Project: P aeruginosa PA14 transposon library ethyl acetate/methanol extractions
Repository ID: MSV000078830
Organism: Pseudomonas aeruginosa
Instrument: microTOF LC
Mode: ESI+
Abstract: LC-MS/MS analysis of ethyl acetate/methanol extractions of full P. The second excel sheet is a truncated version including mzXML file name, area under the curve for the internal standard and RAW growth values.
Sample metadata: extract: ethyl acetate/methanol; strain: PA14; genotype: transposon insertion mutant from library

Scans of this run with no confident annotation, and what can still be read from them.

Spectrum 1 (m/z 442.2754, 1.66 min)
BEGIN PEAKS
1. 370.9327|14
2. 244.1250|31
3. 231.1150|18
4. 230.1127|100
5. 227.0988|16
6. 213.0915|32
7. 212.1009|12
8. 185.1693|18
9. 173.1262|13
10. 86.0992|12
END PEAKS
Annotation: Ion formula probably C25H36N3O4+. The call may need more than this one scan.
Peak formulas, by exact mass: 212.1009 C9H14N3O3+; 213.0915 C14H13O2+; 230.1127 C9H16N3O4+

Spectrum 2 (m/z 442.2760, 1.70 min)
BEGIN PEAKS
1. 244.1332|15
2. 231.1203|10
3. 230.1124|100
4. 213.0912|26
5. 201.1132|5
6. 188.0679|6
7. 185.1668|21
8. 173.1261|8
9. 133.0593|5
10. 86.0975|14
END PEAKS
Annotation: Ion formula probably C25H36N3O4+. The call may need more than this one scan.
Peak formulas, by exact mass: 86.0975 C5H12N+; 133.0593 C4H9N2O3+; 185.1668 C10H21N2O+; 188.0679 C6H10N3O4+; 201.1132 C10H17O4+; 213.0912 C14H13O2+; 230.1124 C9H16N3O4+; 244.1332 C15H18NO2+ (C10H18N2O2 lost)

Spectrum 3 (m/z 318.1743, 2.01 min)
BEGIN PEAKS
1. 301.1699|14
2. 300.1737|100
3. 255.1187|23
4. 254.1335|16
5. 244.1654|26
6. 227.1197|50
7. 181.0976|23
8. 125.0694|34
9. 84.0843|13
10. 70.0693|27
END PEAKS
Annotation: Ion formula probably C18H24NO4+. This scan alone may not settle the call. Much of the strong signal is not assigned to this ion.

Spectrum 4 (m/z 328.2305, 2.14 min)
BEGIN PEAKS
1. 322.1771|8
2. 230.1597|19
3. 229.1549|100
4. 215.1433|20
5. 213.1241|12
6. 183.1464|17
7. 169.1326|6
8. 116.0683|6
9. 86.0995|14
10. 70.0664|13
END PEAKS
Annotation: Ion formula probably C21H30NO2+. The call may need more than this one scan. Much of the strong signal is not assigned to this ion.

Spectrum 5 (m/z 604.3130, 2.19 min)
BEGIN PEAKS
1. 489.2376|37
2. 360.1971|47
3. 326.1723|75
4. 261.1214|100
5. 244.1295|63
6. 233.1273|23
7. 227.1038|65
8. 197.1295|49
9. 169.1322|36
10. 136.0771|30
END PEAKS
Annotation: Ion formula probably C29H43N6O8+. The selected precursor is its M+1 isotope peak.

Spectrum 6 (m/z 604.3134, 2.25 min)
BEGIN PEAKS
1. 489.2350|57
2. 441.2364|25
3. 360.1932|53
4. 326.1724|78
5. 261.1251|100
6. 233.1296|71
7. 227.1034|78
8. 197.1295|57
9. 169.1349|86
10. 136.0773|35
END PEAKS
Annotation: Ion formula probably C29H43N6O8+. The selected precursor is its M+1 isotope peak.

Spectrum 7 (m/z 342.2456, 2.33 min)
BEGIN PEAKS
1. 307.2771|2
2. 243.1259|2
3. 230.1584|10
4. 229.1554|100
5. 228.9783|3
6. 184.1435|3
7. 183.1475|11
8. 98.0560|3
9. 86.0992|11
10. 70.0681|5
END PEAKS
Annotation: Ion formula probably C22H32NO2+. This scan alone may not settle the call. Much of the strong signal is not assigned to this ion.

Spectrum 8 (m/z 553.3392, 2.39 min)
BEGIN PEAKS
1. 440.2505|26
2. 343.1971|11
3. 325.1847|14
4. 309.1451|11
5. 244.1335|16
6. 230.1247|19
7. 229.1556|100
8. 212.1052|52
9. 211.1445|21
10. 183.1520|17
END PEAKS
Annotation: C26H45N6O7+; most likely C26H44N6O7 as [M+H]+. No structure assigned. This scan alone may not settle the call.
Peak formulas, by exact mass: 211.1445 C11H19N2O2+; 229.1556 C11H21N2O3+; 230.1247 C8H16N5O3+; 244.1335 C15H18NO2+; 309.1451 C15H21N2O5+
Chance of each structure for C26H44N6O7 [M+H]+: 30% CC(C)CC(N)C(=O)N1CCCC1C(=O)NC(C(=O)N1CCCC1C(=O)NC(CCC(N)=O)C(=O)O)C(C)C; 4% CCC(C)C(N)C(=O)N1CCCC1C(=O)NC(C(=O)N1CCCC1C(=O)NC(CCC(N)=O)C(=O)O)C(C)C (in silico); 66% something else

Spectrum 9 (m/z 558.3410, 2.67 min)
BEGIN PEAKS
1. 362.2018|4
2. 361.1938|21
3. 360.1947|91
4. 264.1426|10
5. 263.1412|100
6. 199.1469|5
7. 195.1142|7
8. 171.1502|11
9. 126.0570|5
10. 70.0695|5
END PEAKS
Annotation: Ion formula probably C28H44N7O5+. This ion alone may not settle the call.
Peak formulas, by exact mass: 171.1502 C9H19N2O+; 195.1142 C10H15N2O2+; 199.1469 C15H19+; 361.1938 C17H25N6O3+ (C11H19NO2 lost)

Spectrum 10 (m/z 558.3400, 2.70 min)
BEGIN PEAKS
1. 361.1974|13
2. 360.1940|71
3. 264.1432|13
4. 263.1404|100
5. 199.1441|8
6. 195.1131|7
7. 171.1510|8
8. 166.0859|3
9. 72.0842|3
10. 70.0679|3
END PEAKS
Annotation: Ion formula probably C28H44N7O5+. This ion alone may not settle the call.
Peak formulas, by exact mass: 171.1510 C9H19N2O+; 195.1131 C10H15N2O2+; 199.1441 C10H19N2O2+; 360.1940 C19H26N3O4+ (C9H18N4O lost)

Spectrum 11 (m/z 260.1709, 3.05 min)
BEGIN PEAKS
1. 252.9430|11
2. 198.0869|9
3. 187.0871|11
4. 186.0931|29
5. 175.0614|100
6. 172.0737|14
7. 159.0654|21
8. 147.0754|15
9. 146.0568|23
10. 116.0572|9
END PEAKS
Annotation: Probably not a sample metabolite as such: calcium adduct ion, CaC15H26N+. This scan alone may not settle the call.

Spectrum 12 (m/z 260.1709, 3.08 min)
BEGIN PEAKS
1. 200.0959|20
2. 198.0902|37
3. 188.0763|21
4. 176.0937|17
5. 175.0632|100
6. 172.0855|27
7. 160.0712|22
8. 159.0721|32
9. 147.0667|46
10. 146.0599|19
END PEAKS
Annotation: Probably not a sample metabolite as such: calcium adduct ion, CaC15H26N+. This scan alone may not settle the call.

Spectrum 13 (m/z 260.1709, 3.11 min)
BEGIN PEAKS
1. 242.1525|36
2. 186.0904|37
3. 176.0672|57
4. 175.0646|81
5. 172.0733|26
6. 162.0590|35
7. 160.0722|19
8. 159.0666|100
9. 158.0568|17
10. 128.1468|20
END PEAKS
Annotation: Probably not a sample metabolite as such: calcium adduct ion, CaC15H26N+. This scan alone may not settle the call.

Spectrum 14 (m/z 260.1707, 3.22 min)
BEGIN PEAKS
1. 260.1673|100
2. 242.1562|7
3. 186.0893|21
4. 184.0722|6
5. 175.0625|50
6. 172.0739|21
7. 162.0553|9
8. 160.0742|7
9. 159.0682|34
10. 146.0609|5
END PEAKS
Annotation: Probably not a sample metabolite as such: calcium adduct ion, CaC15H26N+.

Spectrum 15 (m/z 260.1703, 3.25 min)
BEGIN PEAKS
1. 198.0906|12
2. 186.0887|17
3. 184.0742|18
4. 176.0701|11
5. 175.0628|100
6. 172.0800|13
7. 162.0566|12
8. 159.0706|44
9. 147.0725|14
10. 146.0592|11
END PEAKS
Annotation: Probably not a sample metabolite as such: calcium adduct ion, CaC15H26N+.

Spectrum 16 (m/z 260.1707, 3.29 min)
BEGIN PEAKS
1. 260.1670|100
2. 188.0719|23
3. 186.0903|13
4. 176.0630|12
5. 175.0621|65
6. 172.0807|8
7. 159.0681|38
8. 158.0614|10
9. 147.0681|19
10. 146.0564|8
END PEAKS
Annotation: Probably not a sample metabolite as such: calcium adduct ion, CaC15H26N+. This scan alone may not settle the call.

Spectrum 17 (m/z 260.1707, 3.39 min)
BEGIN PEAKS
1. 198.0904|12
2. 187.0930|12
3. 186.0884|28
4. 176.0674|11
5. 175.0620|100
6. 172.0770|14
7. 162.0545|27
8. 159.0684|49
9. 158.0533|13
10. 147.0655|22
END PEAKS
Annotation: Probably not a sample metabolite as such: calcium adduct ion, CaC15H26N+.

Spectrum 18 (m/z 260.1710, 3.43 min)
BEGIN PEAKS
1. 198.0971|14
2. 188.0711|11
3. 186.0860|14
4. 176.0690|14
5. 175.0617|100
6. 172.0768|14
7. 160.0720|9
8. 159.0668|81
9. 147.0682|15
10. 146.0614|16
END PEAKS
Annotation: Probably not a sample metabolite as such: calcium adduct ion, CaC15H26N+. This scan alone may not settle the call.

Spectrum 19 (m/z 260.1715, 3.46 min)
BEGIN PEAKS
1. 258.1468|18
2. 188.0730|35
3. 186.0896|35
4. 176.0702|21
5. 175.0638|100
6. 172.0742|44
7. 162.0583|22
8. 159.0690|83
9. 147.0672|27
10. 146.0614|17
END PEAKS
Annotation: Probably not a sample metabolite as such: calcium adduct ion, CaC15H26N+. This scan alone may not settle the call.

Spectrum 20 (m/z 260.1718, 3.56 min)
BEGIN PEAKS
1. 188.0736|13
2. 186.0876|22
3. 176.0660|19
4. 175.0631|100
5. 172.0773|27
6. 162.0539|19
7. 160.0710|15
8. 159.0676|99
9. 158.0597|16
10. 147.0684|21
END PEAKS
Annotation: Probably not a sample metabolite as such: calcium adduct ion, CaC15H26N+.

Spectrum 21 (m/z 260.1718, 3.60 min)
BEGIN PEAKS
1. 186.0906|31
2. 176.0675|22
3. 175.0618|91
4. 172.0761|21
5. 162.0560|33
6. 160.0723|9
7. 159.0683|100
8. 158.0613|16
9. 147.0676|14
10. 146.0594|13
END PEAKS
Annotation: Probably not a sample metabolite as such: calcium adduct ion, CaC15H26N+.

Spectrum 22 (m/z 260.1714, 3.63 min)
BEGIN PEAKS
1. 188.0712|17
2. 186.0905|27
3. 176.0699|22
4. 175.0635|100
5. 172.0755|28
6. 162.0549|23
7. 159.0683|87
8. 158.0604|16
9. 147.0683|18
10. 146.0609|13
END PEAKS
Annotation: Probably not a sample metabolite as such: calcium adduct ion, CaC15H26N+.

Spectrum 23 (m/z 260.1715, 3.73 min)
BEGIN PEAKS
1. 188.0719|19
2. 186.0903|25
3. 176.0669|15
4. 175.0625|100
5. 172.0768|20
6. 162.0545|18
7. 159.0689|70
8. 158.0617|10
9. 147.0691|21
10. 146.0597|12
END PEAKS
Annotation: Probably not a sample metabolite as such: calcium adduct ion, CaC15H26N+.

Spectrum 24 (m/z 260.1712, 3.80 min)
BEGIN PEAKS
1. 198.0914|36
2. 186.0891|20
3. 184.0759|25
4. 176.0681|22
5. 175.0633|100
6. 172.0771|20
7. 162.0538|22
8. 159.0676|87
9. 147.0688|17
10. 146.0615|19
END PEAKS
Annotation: Probably not a sample metabolite as such: calcium adduct ion, CaC15H26N+.

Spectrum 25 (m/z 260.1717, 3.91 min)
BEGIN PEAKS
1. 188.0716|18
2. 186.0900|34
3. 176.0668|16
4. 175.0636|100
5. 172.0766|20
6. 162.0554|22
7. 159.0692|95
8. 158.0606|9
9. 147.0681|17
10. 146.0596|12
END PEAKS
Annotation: Probably not a sample metabolite as such: calcium adduct ion, CaC15H26N+.

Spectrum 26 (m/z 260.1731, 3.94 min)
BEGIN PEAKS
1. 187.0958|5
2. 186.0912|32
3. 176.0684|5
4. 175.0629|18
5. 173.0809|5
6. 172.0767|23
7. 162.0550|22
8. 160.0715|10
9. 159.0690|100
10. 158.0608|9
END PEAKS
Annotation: Probably not a sample metabolite as such: calcium adduct ion, CaC15H26N+.

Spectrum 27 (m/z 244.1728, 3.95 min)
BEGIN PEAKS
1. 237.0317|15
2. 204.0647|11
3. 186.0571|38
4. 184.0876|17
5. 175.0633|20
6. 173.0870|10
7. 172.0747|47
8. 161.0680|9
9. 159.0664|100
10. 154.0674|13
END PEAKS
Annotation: [M+H]+ of C16H21NO; best candidate, uncertain: HHQ, CCCCCCCc1cc(=O)c2ccccc2[nH]1. This scan alone may not settle the call.
Peak formulas, by exact mass: 172.0747 C11H10NO+ (C5H12 lost)
Chance of each structure for C16H21NO [M+H]+: 50% HHQ, CCCCCCCc1cc(=O)c2ccccc2[nH]1; 50% something else

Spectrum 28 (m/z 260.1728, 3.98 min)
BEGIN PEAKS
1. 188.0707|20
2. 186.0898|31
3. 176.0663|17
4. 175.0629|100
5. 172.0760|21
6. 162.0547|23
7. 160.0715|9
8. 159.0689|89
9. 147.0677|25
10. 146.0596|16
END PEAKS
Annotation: Probably not a sample metabolite as such: calcium adduct ion, CaC15H26N+.

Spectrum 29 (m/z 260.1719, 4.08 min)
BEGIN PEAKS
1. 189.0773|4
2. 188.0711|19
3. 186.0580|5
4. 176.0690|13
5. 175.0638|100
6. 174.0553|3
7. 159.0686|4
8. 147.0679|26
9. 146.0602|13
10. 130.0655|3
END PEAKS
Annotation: Probably not a sample metabolite as such: calcium adduct ion, CaC15H26N+. This scan alone may not settle the call.

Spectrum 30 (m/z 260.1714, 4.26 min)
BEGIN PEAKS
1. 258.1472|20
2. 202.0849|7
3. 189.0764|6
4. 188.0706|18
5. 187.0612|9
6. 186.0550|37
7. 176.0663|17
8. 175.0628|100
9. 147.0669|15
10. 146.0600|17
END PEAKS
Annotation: Probably not a sample metabolite as such: calcium adduct ion, CaC15H26N+. This scan alone may not settle the call.

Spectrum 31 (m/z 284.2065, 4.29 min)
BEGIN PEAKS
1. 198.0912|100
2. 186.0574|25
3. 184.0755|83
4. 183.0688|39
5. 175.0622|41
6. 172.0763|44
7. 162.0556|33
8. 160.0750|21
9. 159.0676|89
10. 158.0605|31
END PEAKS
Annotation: Probably not a sample metabolite as such: calcium adduct ion, CaC15H32O2+. This scan alone may not settle the call.

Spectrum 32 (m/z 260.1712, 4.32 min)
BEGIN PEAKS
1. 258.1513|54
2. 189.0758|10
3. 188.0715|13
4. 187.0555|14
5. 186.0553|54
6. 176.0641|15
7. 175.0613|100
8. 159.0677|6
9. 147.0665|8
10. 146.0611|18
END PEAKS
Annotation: Probably not a sample metabolite as such: calcium adduct ion, CaC15H26N+. This scan alone may not settle the call.

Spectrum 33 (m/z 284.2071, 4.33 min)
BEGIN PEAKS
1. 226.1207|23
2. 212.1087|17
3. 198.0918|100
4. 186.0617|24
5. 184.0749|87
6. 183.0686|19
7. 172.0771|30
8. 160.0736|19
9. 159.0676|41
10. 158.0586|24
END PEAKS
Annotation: Probably not a sample metabolite as such: calcium adduct ion, CaC15H32O2+. This scan alone may not settle the call.

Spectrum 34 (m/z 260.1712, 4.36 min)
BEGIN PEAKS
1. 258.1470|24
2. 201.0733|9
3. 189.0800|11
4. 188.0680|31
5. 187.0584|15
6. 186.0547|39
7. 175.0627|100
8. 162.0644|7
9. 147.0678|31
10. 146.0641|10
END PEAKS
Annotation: Probably not a sample metabolite as such: calcium adduct ion, CaC15H26N+. This scan alone may not settle the call.
